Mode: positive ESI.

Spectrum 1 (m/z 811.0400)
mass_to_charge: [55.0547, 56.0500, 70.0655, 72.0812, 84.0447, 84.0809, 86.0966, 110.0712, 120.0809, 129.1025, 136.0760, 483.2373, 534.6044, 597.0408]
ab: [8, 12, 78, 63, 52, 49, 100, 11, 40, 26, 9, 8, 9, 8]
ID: By mass alone: 136.0760 C8H10NO+, 129.1025 C6H13N2O+, 120.0809 C8H10N+, 110.0712 C5H8N3+, 86.0966 C5H12N+, 84.0809 C5H10N+, 84.0447 C4H6NO+, 72.0812 C4H10N+, 70.0655 C4H8N+, 56.0500 C3H6N+, 55.0547 C4H7+. No confident formula. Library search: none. Eluted at 299 s.

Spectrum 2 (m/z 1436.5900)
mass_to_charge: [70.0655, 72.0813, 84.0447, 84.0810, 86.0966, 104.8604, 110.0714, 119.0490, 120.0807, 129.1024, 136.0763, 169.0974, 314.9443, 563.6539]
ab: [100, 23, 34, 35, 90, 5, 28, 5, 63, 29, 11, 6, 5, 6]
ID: By mass alone: 169.0974 C8H13N2O2+, 136.0763 C8H10NO+, 129.1024 C6H13N2O+, 120.0807 C8H10N+, 110.0714 C5H8N3+, 86.0966 C5H12N+, 84.0810 C5H10N+, 84.0447 C4H6NO+, 72.0813 C4H10N+, 70.0655 C4H8N+. No confident formula. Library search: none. Eluted at 280 s.

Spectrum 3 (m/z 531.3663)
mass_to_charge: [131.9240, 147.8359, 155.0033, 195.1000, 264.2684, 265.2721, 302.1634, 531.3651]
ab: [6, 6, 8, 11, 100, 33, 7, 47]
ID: Ion formula probably C30H52NaO6+. A better scan would help confirm this. Much of the strong signal is not assigned to this ion. Eluted at 514 s.

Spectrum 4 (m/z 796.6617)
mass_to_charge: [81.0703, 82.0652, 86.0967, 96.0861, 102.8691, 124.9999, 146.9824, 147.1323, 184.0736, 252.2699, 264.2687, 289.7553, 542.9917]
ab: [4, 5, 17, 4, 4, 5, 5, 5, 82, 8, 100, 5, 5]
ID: By mass alone: 86.0967 C5H12N+, 82.0652 C5H8N+. No confident formula. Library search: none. Eluted at 515 s.

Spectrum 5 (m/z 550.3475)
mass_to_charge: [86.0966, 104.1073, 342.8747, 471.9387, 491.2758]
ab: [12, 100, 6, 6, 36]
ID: Losses from the precursor: C3H9N to 491.2758. By mass alone: 104.1073 C5H14NO+, 86.0966 C5H12N+. No confident formula. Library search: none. Eluted at 345 s.

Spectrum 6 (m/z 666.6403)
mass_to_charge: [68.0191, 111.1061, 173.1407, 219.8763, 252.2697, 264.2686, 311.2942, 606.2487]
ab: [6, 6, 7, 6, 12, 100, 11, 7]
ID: Likely formula C42H83NO4 ([M+H]+, ion C42H84NO4+). Class: Sphingolipids. (p = 0.93). Eluted at 577 s.
Assigned peaks: 311.2942 C20H39O2+; 264.2686 C18H34N+; 252.2697 C17H34N+

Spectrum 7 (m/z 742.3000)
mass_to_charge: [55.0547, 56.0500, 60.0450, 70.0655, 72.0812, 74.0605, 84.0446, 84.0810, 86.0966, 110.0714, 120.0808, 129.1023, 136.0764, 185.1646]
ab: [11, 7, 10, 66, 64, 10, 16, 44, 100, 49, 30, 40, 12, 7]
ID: Ranked ion formulas (unconfirmed): C28H48N5O18+ 0.60. Top candidate: [M+H]+ of C28H47N5O18. Assuming C28H48N5O18+: main product ions: 185.1646 C10H21N2O+, 136.0764 C8H10NO+, 129.1023 C6H13N2O+, 120.0808 C8H10N+, 110.0714 C5H8N3+, 86.0966 C5H12N+, 84.0810 C5H10N+, 84.0446 C4H6NO+, 74.0605 C3H8NO+, 72.0812 C4H10N+, 70.0655 C4H8N+, 60.0450 C2H6NO+, 56.0500 C3H6N+, 55.0547 C4H7+. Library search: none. Eluted at 270 s.

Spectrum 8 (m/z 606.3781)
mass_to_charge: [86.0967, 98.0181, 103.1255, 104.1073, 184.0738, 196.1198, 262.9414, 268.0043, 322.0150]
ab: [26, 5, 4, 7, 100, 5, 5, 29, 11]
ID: Ion formula probably C30H57NO9P+. A better scan would help confirm this. (p = 0.78). Eluted at 403 s.
Assigned peaks: 184.0738 C5H15NO4P+; 104.1073 C5H14NO+; 86.0967 C5H12N+

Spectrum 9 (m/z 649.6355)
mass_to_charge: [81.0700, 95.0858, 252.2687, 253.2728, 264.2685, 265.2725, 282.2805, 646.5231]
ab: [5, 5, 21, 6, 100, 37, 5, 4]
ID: Probably Cer 42:2;O2, C42H81NO3, as [M+H]+. The selected precursor is its M+1 isotope peak. (p = 0.78). Eluted at 567 s.

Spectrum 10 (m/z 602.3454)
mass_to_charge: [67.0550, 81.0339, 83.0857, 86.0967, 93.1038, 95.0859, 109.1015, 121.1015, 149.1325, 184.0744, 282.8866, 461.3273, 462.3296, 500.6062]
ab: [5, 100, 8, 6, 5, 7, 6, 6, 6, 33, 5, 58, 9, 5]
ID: Ion formula probably C28H54NNaO9P+. A better scan would help confirm this. (p = 0.66). Eluted at 396 s.
Assigned peaks: 149.1325 C11H17+; 121.1015 C9H13+; 109.1015 C8H13+; 95.0859 C7H11+; 86.0967 C5H12N+; 83.0857 C6H11+; 81.0339 C5H5O+; 67.0550 C5H7+

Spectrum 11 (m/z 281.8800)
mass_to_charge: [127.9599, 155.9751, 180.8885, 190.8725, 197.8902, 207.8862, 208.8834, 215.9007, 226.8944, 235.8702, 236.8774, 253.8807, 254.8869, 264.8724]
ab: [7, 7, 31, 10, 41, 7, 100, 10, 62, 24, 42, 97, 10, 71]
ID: Reads as inorganic or metal-containing ion. (p = 0.80). Eluted at 743 s.

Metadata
Organism: Mus musculus
Mass spectrometer: Q Exactive
Preparation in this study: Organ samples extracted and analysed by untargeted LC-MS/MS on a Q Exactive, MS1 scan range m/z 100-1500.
Sex: female
Project: ABX 3D Mouse Plates 22-28
Keywords: 3DMouse
Accession: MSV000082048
